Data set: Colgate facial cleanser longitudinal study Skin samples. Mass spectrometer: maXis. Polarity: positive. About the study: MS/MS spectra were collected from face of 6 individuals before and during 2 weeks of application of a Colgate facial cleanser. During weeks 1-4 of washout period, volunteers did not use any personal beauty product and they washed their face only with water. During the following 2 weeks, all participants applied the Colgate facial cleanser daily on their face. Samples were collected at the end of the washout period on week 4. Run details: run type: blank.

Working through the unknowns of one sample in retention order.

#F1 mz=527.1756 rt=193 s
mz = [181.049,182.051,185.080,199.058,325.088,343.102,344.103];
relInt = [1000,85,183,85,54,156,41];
ann = ["C9H9O4+","","C9H13O4+","C9H11O5+","","C15H19O9+",""]
-> Tentatively COc1cc(C(=O)OCC2OC(Oc3cc(OC)c(OC)c(OC)c3)C(O)C(O)C2O)cc(OC)c1O or a related isomer (C24H30O13, [M+H]+). Confidence 0.53.
Ranked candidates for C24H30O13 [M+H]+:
- COc1cc(C(=O)OCC2OC(Oc3cc(OC)c(OC)c(OC)c3)C(O)C(O)C2O)cc(OC)c1O (0.12)
- COc1cc(OC)c(OC2OC(COC(=O)c3cc(OC)c(O)c(OC)c3)C(O)C(O)C2O)c(OC)c1 (in silico) (0.04)
- not listed (0.84)

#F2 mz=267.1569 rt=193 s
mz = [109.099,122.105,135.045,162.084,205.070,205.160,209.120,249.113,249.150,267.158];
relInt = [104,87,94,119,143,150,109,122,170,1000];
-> Ion formula C15H23O4+; adduct and structure open. A better scan would help confirm this.

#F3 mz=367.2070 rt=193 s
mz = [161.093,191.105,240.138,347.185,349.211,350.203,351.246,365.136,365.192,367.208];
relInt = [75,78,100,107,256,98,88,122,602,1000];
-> Best ion formula, uncertain: C18H32NaO6+. A better scan would help confirm this.

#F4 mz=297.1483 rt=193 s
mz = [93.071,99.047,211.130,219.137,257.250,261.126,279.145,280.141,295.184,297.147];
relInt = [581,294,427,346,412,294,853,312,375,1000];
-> Ion formula C19H21O3+; adduct and structure open. A better scan would help confirm this. Some main peaks are unassigned, so the spectrum may be mixed.

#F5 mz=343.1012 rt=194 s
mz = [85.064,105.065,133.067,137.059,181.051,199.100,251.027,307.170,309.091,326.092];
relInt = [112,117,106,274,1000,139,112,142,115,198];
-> Best ion formula, uncertain: C15H19O9+.

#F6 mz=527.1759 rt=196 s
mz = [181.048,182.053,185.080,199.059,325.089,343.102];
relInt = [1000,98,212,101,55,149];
ann = ["C9H9O4+","","C9H13O4+","C9H11O5+","C15H17O8+","C15H19O9+"]
-> Tentatively COc1cc(C(=O)OCC2OC(Oc3cc(OC)c(OC)c(OC)c3)C(O)C(O)C2O)cc(OC)c1O or a related isomer (C24H30O13, [M+H]+). Confidence 0.53.
Ranked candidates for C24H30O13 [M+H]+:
- COc1cc(C(=O)OCC2OC(Oc3cc(OC)c(OC)c(OC)c3)C(O)C(O)C2O)cc(OC)c1O (0.12)
- COc1cc(OC)c(OC2OC(COC(=O)c3cc(OC)c(O)c(OC)c3)C(O)C(O)C2O)c(OC)c1 (in silico) (0.04)
- not listed (0.84)

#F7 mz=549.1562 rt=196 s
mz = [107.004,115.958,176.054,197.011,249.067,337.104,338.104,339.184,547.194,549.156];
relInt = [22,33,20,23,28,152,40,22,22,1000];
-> Best ion formula, uncertain: C24H30NaO13+. A better scan would help confirm this.

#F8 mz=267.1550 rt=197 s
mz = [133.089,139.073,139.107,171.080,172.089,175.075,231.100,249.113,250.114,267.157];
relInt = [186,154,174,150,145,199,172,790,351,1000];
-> Best ion formula, uncertain: C13H24NaO4+. A better scan would help confirm this. Some main peaks are unassigned, so the spectrum may be mixed.

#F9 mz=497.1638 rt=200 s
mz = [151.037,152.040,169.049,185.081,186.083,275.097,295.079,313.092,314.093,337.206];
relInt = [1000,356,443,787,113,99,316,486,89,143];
ann = ["","","C8H9O4+","C9H13O4+","","C8H19O10+","C14H15O7+","C14H17O8+","",""]
-> Likely formula C23H28O12 ([M+H]+, ion C23H29O12+). A better scan would help confirm this. Confidence 0.75.
Ranked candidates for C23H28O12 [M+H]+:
- COc1cc(C(=O)OCC2OC(Oc3cc(OC)c(OC)c(OC)c3)C(O)C(O)C2O)ccc1O (0.11)
- not listed (0.89)

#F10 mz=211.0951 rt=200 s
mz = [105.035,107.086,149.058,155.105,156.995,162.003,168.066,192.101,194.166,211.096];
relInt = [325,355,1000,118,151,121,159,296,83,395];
ann = ["","C8H11+","C9H9O2+ (*CCOC(=O)c1ccccc1)","","","","","","","C11H15O4+ (precursor)"]
-> [M+H]+ of C11H14O4, probably 2-(2-Hydroxyethoxy)ethyl benzoate, O=C(OCCOCCO)c1ccccc1. Confidence 0.70.
Ranked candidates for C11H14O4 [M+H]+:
- 2-(2-Hydroxyethoxy)ethyl benzoate, O=C(OCCOCCO)c1ccccc1 (0.70)
- not listed (0.30)

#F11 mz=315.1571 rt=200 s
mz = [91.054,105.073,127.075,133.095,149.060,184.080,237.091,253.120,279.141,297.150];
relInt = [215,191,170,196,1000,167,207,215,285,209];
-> Best ion formula, uncertain: C19H23O4+.

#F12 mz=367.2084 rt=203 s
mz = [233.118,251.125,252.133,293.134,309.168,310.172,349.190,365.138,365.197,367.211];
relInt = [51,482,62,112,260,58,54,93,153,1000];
ann = ["","C12H20NaO4+","","C14H22NaO5+ (C4H10O lost)","","","","","","C18H32NaO6+ (precursor)"]
-> Best ion formula, uncertain: C18H32NaO6+. Confidence 0.60.
Ranked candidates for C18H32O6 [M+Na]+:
- CCCCCCOC1C(C2COC(C)(C)O2)OC2OC(C)(C)OC21 (0.04)
- bis(1-hydroxypropyl) 2-[(E)-oct-1-enyl]butanedioate, CCCCCCC=CC(CC(=O)OC(O)CC)C(=O)OC(O)CC (0.03)
- 3-[2,2-bis(hydroxymethyl)butoxycarbonyl]undec-4-enoic acid, CCCCCCC=CC(CC(=O)O)C(=O)OCC(CC)(CO)CO (0.03)
- not listed (0.90)

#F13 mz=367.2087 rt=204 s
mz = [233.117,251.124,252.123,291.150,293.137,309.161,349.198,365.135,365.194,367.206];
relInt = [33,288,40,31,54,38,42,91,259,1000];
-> Best ion formula, uncertain: C18H32NaO6+.

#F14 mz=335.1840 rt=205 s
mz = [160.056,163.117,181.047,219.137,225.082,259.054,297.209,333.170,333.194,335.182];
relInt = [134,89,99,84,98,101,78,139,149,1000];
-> Best ion formula, uncertain: C19H27O5+. A better scan would help confirm this.

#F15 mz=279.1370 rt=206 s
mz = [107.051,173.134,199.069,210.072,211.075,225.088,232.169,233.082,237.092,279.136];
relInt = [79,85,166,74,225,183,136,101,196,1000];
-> Best ion formula, uncertain: C19H19O2+.

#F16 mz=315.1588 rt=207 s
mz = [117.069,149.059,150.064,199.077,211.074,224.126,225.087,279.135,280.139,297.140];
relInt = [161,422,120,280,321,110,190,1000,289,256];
ann = ["C9H9+","C9H9O2+","","","C14H11O2+","","","C19H19O2+ (2 H2O lost)","",""]
-> Likely formula C19H22O4 ([M+H]+, ion C19H23O4+). Confidence 0.83.

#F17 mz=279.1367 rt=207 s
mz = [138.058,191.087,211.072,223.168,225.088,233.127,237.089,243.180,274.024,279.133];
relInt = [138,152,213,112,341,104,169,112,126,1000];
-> Neutral losses: C3H6 to 237.089. No confident formula. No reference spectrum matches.

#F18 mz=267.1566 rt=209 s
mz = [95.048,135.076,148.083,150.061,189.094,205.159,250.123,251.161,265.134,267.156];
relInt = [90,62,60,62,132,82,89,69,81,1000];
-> No confident formula. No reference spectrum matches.

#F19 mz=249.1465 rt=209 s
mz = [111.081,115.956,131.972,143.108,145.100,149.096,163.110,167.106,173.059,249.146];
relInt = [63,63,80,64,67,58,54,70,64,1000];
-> Best ion formula, uncertain: C13H22NaO3+. A better scan would help confirm this.

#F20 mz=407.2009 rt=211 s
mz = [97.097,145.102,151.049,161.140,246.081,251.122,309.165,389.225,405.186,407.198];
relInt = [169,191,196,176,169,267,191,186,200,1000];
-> Low-mass fragments fit 161.140 C6H17N4O+, 145.102 C11H13+. No confident formula. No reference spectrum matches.

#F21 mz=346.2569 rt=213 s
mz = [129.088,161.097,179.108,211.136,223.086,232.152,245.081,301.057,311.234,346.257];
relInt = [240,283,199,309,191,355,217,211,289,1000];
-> Best ion formula, uncertain: C18H36NO5+. A better scan would help confirm this. Some main peaks are unassigned, so the spectrum may be mixed.

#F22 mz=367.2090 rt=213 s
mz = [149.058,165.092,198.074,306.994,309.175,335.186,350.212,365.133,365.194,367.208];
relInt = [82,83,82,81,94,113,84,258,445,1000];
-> Best ion formula, uncertain: C20H31O6+. A better scan would help confirm this.

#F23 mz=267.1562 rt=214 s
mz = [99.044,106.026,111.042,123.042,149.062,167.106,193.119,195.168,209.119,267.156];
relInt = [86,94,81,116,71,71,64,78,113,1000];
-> Best ion formula, uncertain: C15H23O4+. A better scan would help confirm this.

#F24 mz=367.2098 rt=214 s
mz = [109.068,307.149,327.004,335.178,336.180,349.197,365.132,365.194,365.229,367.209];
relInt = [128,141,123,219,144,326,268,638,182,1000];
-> Best ion formula, uncertain: C20H31O6+. A better scan would help confirm this.

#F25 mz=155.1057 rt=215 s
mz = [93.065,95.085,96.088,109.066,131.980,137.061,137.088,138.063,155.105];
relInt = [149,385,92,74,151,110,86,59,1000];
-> Neutral losses: C2H4O2 to 95.085. No confident formula. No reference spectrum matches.

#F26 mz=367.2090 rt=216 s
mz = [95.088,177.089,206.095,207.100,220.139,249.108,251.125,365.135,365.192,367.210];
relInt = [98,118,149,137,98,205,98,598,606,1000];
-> Best ion formula, uncertain: C20H31O6+. A better scan would help confirm this.

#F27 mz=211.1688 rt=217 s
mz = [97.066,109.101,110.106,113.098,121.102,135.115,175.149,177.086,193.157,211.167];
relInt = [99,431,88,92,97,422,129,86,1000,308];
ann = ["C6H9O+","C8H13+","","","C9H13+ (C4H10O2 lost)","","C13H19+ (2 H2O lost)","","C13H21O+ (H2O lost)","C13H23O2+ (precursor)"]
-> Likely formula C13H22O2 ([M+H]+, ion C13H23O2+). A better scan would help confirm this. Confidence 0.77.

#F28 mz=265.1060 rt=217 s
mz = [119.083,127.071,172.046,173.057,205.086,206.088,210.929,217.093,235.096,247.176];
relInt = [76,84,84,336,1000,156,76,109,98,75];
ann = ["","","","","C12H13O3+ (C2H4O2 lost)","","","","C13H15O4+ (CH2O lost)",""]
-> Ion formula C14H17O5+; adduct and structure open. A better scan would help confirm this. Confidence 0.92.

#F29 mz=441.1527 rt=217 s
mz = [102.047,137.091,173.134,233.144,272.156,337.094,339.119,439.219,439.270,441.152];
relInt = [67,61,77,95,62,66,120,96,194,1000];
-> Best ion formula, uncertain: C22H26NaO8+. A better scan would help confirm this.

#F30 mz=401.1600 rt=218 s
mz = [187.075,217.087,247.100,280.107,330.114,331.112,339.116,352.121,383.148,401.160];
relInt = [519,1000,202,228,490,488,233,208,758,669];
ann = ["C12H11O2+","C13H13O3+","","C16H14N3O2+","C21H16NO3+ (C2H5N3 lost)","","","","C23H19N4O2+ (H2O lost)","C23H21N4O3+ (precursor)"]
-> Best ion formula, uncertain: C23H21N4O3+. Confidence 0.66.

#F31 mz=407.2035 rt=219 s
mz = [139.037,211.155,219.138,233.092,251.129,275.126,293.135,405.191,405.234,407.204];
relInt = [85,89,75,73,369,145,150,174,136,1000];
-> Best ion formula, uncertain: C22H31O7+. A better scan would help confirm this.

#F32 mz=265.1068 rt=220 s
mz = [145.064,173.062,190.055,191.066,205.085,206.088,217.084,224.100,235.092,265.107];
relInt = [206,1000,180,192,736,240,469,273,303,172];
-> Ion formula C14H17O5+; adduct and structure open. A better scan would help confirm this. Some main peaks are unassigned, so the spectrum may be mixed.

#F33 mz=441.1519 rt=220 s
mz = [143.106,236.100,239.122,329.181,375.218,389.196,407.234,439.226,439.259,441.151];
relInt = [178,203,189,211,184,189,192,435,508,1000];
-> Best ion formula, uncertain: C22H26NaO8+. A better scan would help confirm this. Some main peaks are unassigned, so the spectrum may be mixed.

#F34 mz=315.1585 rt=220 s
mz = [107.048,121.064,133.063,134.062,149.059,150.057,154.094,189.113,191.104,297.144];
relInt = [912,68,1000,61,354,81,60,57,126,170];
ann = ["C7H7O+","C8H9O+","C9H9O+","","C9H9O2+","","","C9H17O4+","",""]
-> Likely formula C19H22O4 ([M+H]+, ion C19H23O4+). A better scan would help confirm this. Confidence 0.78.
Ranked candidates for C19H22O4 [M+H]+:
- Platyphyllonol, O=C(CCc1ccc(O)cc1)CC(O)CCc1ccc(O)cc1 (0.12)
- not listed (0.88)
